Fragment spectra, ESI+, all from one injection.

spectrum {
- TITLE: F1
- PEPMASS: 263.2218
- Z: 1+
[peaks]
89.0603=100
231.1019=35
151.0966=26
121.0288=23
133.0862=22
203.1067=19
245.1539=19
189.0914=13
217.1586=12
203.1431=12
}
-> Tentatively 2-[2-(2-octoxyethoxy)ethoxy]ethanol, CCCCCCCCOCCOCCOCCO or a related isomer (C14H30O4, [M+H]+). Elutes at 573 s.

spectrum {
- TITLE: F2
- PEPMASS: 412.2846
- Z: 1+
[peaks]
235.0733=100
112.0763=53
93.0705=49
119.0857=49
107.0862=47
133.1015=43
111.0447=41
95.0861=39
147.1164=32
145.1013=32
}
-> Composition C26H38NO3+; not identified further. A better scan would help confirm this. Confidence 0.98. Elutes at 573 s.
Fragment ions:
  93.0705 C7H9+
  95.0861 C7H11+
  107.0862 C8H11+
  111.0447 C6H7O2+
  112.0763 C6H10NO+
  119.0857 C9H11+
  147.1164 C11H15+

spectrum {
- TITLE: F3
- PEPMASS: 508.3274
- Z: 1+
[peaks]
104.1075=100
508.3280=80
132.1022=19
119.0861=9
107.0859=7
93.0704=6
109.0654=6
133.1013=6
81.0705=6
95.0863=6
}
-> Tentative composition C28H46NO7+. A better scan would help confirm this. Confidence 0.90. Elutes at 574 s.
Fragment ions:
  81.0705 C6H9+
  93.0704 C7H9+
  95.0863 C7H11+
  104.1075 C5H14NO+
  107.0859 C8H11+
  109.0654 C7H9O+
  119.0861 C9H11+
  132.1022 C6H14NO2+
  508.3280 C28H46NO7+ (precursor)

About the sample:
Source given for the study: environmental samples
Instrument: Q Exactive
Preparation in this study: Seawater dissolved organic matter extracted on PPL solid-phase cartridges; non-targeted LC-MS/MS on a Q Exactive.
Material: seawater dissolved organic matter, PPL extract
Extract: PPL solid-phase extraction
Setting: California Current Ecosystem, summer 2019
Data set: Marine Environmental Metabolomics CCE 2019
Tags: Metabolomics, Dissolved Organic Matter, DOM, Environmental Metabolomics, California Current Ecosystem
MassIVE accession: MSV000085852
